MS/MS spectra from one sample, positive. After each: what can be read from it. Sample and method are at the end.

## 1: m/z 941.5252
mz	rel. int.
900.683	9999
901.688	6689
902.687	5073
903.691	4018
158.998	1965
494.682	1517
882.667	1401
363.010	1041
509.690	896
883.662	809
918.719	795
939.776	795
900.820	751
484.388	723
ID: Tentative composition C55H74KN4O7+. This ion alone may not settle the call. Some main peaks are unassigned, so the spectrum may be mixed. Elutes at 652 s.

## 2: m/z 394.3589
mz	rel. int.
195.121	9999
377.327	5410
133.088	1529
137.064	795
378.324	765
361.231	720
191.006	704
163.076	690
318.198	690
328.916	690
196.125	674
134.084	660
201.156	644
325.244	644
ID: Likely formula C21H44O5 ([M+NH4]+, ion C21H48NO5+). Elutes at 423 s.
Assigned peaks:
  378.324 = C20H44NO5+
  377.327 = C21H45O5+
  195.121 = C8H19O5+
Ranked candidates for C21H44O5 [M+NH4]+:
  2-[2-[2-(2-tridecoxyethoxy)ethoxy]ethoxy]ethanol, CCCCCCCCCCCCCOCCOCCOCCOCCO (10%)
  not listed (90%)

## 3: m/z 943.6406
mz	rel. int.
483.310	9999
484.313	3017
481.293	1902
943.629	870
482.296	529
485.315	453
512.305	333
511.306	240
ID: Tentative composition C56H88NaO10+. Elutes at 310 s.

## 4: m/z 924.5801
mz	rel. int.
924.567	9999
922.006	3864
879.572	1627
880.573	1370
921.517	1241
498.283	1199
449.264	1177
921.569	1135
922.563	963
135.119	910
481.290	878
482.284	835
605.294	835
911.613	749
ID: Tentative composition C51H84NNaO10P+. This ion alone may not settle the call. Elutes at 475 s.
Assigned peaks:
  880.573 = C50H84NNaO8P+
  135.119 = C10H15+

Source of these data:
Organism: Cyanobacteria
MS platform: maXis
Preparation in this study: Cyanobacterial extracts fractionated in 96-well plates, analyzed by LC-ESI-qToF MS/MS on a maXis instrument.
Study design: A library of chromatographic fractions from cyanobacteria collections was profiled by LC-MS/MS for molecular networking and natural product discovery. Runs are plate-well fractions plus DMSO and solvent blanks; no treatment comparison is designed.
Sample metadata: method: LC-ESI-qToF MS/MS, maXis
Title: Cyanobacteria
MassIVE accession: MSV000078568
